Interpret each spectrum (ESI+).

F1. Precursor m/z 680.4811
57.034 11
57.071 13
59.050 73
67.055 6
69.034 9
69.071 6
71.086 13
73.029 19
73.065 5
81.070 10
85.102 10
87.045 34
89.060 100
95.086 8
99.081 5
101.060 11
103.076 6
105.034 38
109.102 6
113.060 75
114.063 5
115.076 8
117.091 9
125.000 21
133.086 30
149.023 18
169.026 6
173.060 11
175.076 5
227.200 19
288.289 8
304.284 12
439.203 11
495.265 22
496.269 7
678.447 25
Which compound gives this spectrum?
Low-mass fragments fit 89.060 C4H9O2+, 87.045 C4H7O2+, 85.102 C6H13+, 81.070 C6H9+, 73.029 C3H5O2+, 71.086 C5H11+, 69.071 C5H9+, 67.055 C5H7+, 59.050 C3H7O+, 57.071 C4H9+, 57.034 C3H5O+. Observed at 1618 s.

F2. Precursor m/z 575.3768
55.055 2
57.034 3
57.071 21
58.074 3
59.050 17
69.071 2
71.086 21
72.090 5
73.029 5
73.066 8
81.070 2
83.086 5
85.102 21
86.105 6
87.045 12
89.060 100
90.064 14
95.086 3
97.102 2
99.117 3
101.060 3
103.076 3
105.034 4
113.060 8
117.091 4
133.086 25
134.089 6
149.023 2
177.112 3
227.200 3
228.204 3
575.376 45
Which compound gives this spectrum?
Candidate ion formulas, none certain: C30H55O10+, score 0.10. Low-mass fragments fit 89.060 C4H9O2+, 87.045 C4H7O2+, 85.102 C6H13+, 71.086 C5H11+, 59.050 C3H7O+, 57.071 C4H9+. Observed at 1619 s.

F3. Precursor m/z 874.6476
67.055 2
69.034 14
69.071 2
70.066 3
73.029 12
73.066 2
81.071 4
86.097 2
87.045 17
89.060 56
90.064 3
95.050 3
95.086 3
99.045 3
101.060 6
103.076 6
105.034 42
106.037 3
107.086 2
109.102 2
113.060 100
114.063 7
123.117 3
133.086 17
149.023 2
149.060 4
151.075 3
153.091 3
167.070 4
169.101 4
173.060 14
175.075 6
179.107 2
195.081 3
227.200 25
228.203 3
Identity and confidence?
Best ion formula, uncertain: C44H92NO15+. The call may need more than this one scan. Confidence 0.52. Observed at 1623 s.
Chance of each structure for C44H88O15 [M+NH4]+: CCCCCCCCCCCCCCCCCC(=O)OCCOCCOCCOCCOCCOCCOCCOCCOCCOCCOCCOCCOCCO (in silico) (0.10); something else (0.90)
Assigned peaks: m/z 227.200 C14H27O2+; m/z 175.075 C11H11O2+; m/z 169.101 C13H13+; m/z 167.070 C9H11O3+; m/z 113.060 C6H9O2+; m/z 105.034 C7H5O+; m/z 103.076 C5H11O2+; m/z 101.060 C5H9O2+; m/z 89.060 C4H9O2+; m/z 87.045 C4H7O2+; m/z 73.029 C3H5O2+; m/z 69.034 C4H5O+

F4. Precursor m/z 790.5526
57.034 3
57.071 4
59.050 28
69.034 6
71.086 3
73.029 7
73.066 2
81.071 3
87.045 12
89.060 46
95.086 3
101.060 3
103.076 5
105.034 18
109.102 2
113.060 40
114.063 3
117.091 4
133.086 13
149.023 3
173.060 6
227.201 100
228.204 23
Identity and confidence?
Low-mass fragments fit 89.060 C4H9O2+, 87.045 C4H7O2+, 73.029 C3H5O2+, 59.050 C3H7O+. Observed at 1625 s.

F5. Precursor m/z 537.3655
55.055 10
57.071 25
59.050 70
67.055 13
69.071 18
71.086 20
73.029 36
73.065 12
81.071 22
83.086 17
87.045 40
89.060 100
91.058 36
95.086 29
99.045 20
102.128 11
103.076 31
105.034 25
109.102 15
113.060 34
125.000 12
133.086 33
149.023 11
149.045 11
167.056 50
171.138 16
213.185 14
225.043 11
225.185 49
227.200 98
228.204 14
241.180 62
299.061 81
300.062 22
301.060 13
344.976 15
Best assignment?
Low-mass fragments fit 102.128 C6H16N+, 89.060 C4H9O2+, 87.045 C4H7O2+, 83.086 C6H11+, 81.071 C6H9+, 73.029 C3H5O2+, 71.086 C5H11+, 69.071 C5H9+, 67.055 C5H7+, 59.050 C3H7O+, 57.071 C4H9+, 55.055 C4H7+. Observed at 1624 s.

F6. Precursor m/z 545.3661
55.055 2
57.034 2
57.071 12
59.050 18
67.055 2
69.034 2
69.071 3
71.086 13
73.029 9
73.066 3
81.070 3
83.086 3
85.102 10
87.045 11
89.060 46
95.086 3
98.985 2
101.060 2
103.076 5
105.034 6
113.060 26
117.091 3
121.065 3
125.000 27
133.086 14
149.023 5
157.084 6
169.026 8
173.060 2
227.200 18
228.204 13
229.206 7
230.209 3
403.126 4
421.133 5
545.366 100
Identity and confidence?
[M+Na]+ of C27H54O9; a weak lead is CCCCCCCCCCCC(=O)OCCOCCOCCOCCOCCOCCOCCOC or something close to it. Likely class: Fatty Acyls. This ion alone may not settle the call. Confidence 0.65. Observed at 1621 s.
Assigned peaks: m/z 545.366 precursor; m/z 227.200 C14H27O2+; m/z 157.084 C6H14NaO3+; m/z 121.065 C8H9O+; m/z 117.091 C6H13O2+; m/z 113.060 C6H9O2+; m/z 105.034 C7H5O+; m/z 103.076 C5H11O2+; m/z 101.060 C5H9O2+; m/z 95.086 C7H11+; m/z 89.060 C4H9O2+; m/z 87.045 C4H7O2+; m/z 85.102 C6H13+; m/z 83.086 C6H11+; m/z 81.070 C6H9+; m/z 73.066 C4H9O+; m/z 73.029 C3H5O2+; m/z 71.086 C5H11+; m/z 69.071 C5H9+; m/z 69.034 C4H5O+; m/z 67.055 C5H7+; m/z 59.050 C3H7O+; m/z 57.071 C4H9+; m/z 57.034 C3H5O+; m/z 55.055 C4H7+

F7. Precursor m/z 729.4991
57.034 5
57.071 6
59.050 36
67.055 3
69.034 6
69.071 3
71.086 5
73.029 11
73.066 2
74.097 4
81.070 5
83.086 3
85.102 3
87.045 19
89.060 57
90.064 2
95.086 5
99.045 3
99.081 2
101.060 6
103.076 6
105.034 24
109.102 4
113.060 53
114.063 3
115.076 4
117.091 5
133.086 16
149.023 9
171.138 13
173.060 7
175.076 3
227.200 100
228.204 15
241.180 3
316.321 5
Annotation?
[M+H]+ of C36H72O14; a weak lead is CCCCCCCCCCCC(=O)OCCOCCOCCOCCOCCOCCOCCOCCOCCOCCOCCOCCO or something close to it. Confidence 0.51. Observed at 1623 s.
Chance of each structure for C36H72O14 [M+H]+: CCCCCCCCCCCC(=O)OCCOCCOCCOCCOCCOCCOCCOCCOCCOCCOCCOCCO (0.37); something else (0.63)
Assigned peaks: m/z 227.200 C14H27O2+; m/z 171.138 C10H19O2+; m/z 117.091 C6H13O2+; m/z 113.060 C6H9O2+; m/z 105.034 C7H5O+; m/z 103.076 C5H11O2+; m/z 101.060 C5H9O2+; m/z 95.086 C7H11+; m/z 89.060 C4H9O2+; m/z 87.045 C4H7O2+; m/z 81.070 C6H9+; m/z 73.029 C3H5O2+; m/z 71.086 C5H11+; m/z 69.034 C4H5O+; m/z 59.050 C3H7O+; m/z 57.071 C4H9+; m/z 57.034 C3H5O+

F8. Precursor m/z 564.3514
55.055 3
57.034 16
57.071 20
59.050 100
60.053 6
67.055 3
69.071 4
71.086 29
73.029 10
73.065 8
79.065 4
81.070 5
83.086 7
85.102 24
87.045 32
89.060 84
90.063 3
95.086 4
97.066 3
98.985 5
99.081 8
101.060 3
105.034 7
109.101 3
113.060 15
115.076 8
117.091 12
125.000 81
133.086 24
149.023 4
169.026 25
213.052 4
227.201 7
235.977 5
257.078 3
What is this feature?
C24H55NO11P+; most likely C24H51O11P as [M+NH4]+. No structure assigned. Confidence 0.84. Observed at 1619 s.
Chance of each structure for C24H51O11P [M+NH4]+: CCCCCCCCCCOCCOCCOCCOCCOCCOCCOCCOP(=O)(O)O (in silico) (0.17); something else (0.83)
Assigned peaks: m/z 227.201 C14H27O2+; m/z 169.026 C4H10O5P+; m/z 125.000 C2H6O4P+; m/z 117.091 C6H13O2+; m/z 115.076 C6H11O2+; m/z 113.060 C6H9O2+; m/z 105.034 C7H5O+; m/z 99.081 C6H11O+; m/z 98.985 H4O4P+; m/z 89.060 C4H9O2+; m/z 87.045 C4H7O2+; m/z 85.102 C6H13+; m/z 83.086 C6H11+; m/z 81.070 C6H9+; m/z 73.065 C4H9O+; m/z 73.029 C3H5O2+; m/z 71.086 C5H11+; m/z 59.050 C3H7O+; m/z 57.071 C4H9+; m/z 57.034 C3H5O+

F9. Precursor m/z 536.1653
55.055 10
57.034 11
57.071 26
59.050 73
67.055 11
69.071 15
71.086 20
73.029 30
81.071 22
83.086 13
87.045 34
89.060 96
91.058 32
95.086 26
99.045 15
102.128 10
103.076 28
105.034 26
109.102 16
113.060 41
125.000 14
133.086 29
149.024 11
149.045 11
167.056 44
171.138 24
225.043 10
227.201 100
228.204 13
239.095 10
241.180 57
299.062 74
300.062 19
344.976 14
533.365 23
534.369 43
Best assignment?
Likely siloxane background ion. This scan alone may not settle the call. Confidence 0.93. Observed at 1626 s.

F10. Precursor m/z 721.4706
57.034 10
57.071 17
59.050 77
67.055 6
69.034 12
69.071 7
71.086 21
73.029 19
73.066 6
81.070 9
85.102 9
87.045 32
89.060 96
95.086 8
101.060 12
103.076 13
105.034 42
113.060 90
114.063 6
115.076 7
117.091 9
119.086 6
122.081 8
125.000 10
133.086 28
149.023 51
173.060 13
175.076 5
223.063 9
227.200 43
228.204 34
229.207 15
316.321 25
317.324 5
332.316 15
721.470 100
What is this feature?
[M+Na]+ of C35H70O13; a weak lead is CCCCCCCCCCCC(=O)OCCOCCOCCOCCOCCOCCOCCOCCOCCOCCOCCOC or something close to it. This ion alone may not settle the call. Confidence 0.55. Observed at 1625 s.
Assigned peaks: m/z 721.470 precursor; m/z 227.200 C14H27O2+; m/z 223.063 C11H11O5+; m/z 175.076 C11H11O2+; m/z 119.086 C9H11+; m/z 117.091 C6H13O2+; m/z 115.076 C6H11O2+; m/z 113.060 C6H9O2+; m/z 105.034 C7H5O+; m/z 103.076 C5H11O2+; m/z 101.060 C5H9O2+; m/z 95.086 C7H11+; m/z 89.060 C4H9O2+; m/z 87.045 C4H7O2+; m/z 85.102 C6H13+; m/z 81.070 C6H9+; m/z 73.066 C4H9O+; m/z 73.029 C3H5O2+; m/z 71.086 C5H11+; m/z 69.071 C5H9+; m/z 69.034 C4H5O+; m/z 67.055 C5H7+; m/z 59.050 C3H7O+; m/z 57.071 C4H9+; m/z 57.034 C3H5O+

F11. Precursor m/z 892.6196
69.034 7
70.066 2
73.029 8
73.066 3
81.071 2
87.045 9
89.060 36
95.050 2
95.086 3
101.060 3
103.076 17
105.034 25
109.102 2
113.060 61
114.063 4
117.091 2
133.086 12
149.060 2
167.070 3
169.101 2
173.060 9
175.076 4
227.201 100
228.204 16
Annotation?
[M+NH4]+ of C43H86O17; a weak lead is CCCCCCCCCCCC(=O)OCCOCCOCCOCCOCCOCCOCCOCCOCCOCCOCCOCCOCCOCCOCCOC or something close to it. Confidence 0.58. Observed at 1627 s.
Chance of each structure for C43H86O17 [M+NH4]+: CCCCCCCCCCCC(=O)OCCOCCOCCOCCOCCOCCOCCOCCOCCOCCOCCOCCOCCOCCOCCOC (0.58); something else (0.42)
Assigned peaks: m/z 227.201 C14H27O2+; m/z 113.060 C6H9O2+; m/z 105.034 C7H5O+; m/z 103.076 C5H11O2+; m/z 89.060 C4H9O2+; m/z 87.045 C4H7O2+; m/z 73.029 C3H5O2+; m/z 69.034 C4H5O+

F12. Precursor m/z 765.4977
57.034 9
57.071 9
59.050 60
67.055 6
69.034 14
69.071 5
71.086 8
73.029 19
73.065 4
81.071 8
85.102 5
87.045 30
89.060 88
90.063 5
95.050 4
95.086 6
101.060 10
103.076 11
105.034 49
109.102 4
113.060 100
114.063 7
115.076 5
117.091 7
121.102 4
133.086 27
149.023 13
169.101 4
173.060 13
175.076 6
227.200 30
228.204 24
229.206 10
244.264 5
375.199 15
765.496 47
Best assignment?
[M+Na]+ of C37H74O14; a weak lead is CCCCCCCCCCCC(=O)OCCOCCOCCOCCOCCOCCOCCOCCOCCOCCOCCOCCOC or something close to it. This ion alone may not settle the call. Confidence 0.59. Observed at 1625 s.
Assigned peaks: m/z 765.496 precursor; m/z 227.200 C14H27O2+; m/z 169.101 C13H13+; m/z 121.102 C9H13+; m/z 117.091 C6H13O2+; m/z 115.076 C6H11O2+; m/z 113.060 C6H9O2+; m/z 109.102 C8H13+; m/z 105.034 C7H5O+; m/z 103.076 C5H11O2+; m/z 101.060 C5H9O2+; m/z 95.086 C7H11+; m/z 95.050 C6H7O+; m/z 89.060 C4H9O2+; m/z 87.045 C4H7O2+; m/z 85.102 C6H13+; m/z 81.071 C6H9+; m/z 73.065 C4H9O+; m/z 73.029 C3H5O2+; m/z 71.086 C5H11+; m/z 69.071 C5H9+; m/z 69.034 C4H5O+; m/z 67.055 C5H7+; m/z 59.050 C3H7O+; m/z 57.071 C4H9+; m/z 57.034 C3H5O+

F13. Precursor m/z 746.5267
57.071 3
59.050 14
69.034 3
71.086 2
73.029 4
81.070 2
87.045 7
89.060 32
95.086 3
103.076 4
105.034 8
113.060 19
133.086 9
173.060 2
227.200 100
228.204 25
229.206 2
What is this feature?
[M+NH4]+ of C36H72O14; a weak lead is CCCCCCCCCCCC(=O)OCCOCCOCCOCCOCCOCCOCCOCCOCCOCCOCCOCCO or something close to it. Likely class: Fatty Acyls. Confidence 0.52. Observed at 1621 s.
Chance of each structure for C36H72O14 [M+NH4]+: CCCCCCCCCCCC(=O)OCCOCCOCCOCCOCCOCCOCCOCCOCCOCCOCCOCCO (0.36); something else (0.64)
Assigned peaks: m/z 227.200 C14H27O2+; m/z 113.060 C6H9O2+; m/z 105.034 C7H5O+; m/z 103.076 C5H11O2+; m/z 89.060 C4H9O2+; m/z 87.045 C4H7O2+; m/z 59.050 C3H7O+

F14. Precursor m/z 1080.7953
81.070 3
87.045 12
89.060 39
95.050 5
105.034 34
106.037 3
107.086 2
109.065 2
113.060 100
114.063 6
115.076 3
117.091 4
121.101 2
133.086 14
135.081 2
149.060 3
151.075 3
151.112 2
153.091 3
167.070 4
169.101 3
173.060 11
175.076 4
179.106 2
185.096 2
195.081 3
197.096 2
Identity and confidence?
Best ion formula, uncertain: C54H114NO19+. The call may need more than this one scan. Confidence 0.55. Observed at 1620 s.
Chance of each structure for C54H110O19 [M+NH4]+: CCCCCCCCCCCCCCCCCCOCCOCCOCCOCCOCCOCCOCCOCCOCCOCCOCCOCCOCCOCCOCCOCCOCCOCCO (0.24); something else (0.76)
Assigned peaks: m/z 175.076 C11H11O2+; m/z 167.070 C9H11O3+; m/z 117.091 C6H13O2+; m/z 113.060 C6H9O2+; m/z 105.034 C7H5O+; m/z 95.050 C6H7O+; m/z 89.060 C4H9O2+; m/z 87.045 C4H7O2+

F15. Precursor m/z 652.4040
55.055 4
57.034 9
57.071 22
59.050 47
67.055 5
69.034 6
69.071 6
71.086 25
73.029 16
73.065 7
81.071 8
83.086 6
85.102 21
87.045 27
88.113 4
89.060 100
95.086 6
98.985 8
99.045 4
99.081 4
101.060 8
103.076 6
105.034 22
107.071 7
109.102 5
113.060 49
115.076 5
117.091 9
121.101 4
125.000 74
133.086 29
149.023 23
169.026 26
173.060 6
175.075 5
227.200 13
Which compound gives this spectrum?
Best ion formula, uncertain: C30H63KNO11+. This ion alone may not settle the call. Confidence 0.73. Observed at 1626 s.
Assigned peaks: m/z 227.200 C14H27O2+; m/z 175.075 C11H11O2+; m/z 169.026 C6H10KO3+; m/z 125.000 C4H6KO2+; m/z 117.091 C6H13O2+; m/z 115.076 C6H11O2+; m/z 113.060 C6H9O2+; m/z 109.102 C8H13+; m/z 107.071 C4H11O3+; m/z 105.034 C7H5O+; m/z 103.076 C5H11O2+; m/z 101.060 C5H9O2+; m/z 99.081 C6H11O+; m/z 98.985 C2H4KO2+; m/z 95.086 C7H11+; m/z 89.060 C4H9O2+; m/z 88.113 C5H14N+; m/z 87.045 C4H7O2+; m/z 85.102 C6H13+; m/z 83.086 C6H11+; m/z 81.071 C6H9+; m/z 73.065 C4H9O+; m/z 73.029 C3H5O2+; m/z 71.086 C5H11+; m/z 69.071 C5H9+; m/z 69.034 C4H5O+; m/z 67.055 C5H7+; m/z 59.050 C3H7O+; m/z 57.071 C4H9+; m/z 57.034 C3H5O+; m/z 55.055 C4H7+

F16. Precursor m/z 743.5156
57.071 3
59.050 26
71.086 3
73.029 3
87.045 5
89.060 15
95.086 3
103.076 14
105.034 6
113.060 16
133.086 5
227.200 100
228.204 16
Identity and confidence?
[M+H]+ of C37H74O14; a weak lead is CCCCCCCCCCCC(=O)OCCOCCOCCOCCOCCOCCOCCOCCOCCOCCOCCOCCOC or something close to it. Confidence 0.62. Observed at 1621 s.
Chance of each structure for C37H74O14 [M+H]+: CCCCCCCCCCCC(=O)OCCOCCOCCOCCOCCOCCOCCOCCOCCOCCOCCOCCOC (0.62); something else (0.38)
Assigned peaks: m/z 227.200 C14H27O2+; m/z 113.060 C6H9O2+; m/z 105.034 C7H5O+; m/z 103.076 C5H11O2+; m/z 89.060 C4H9O2+; m/z 87.045 C4H7O2+; m/z 59.050 C3H7O+

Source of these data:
Source: Theonella swinhoei
MS platform: Q Exactive
Sample metadata: strain: yellow chemotype
Title: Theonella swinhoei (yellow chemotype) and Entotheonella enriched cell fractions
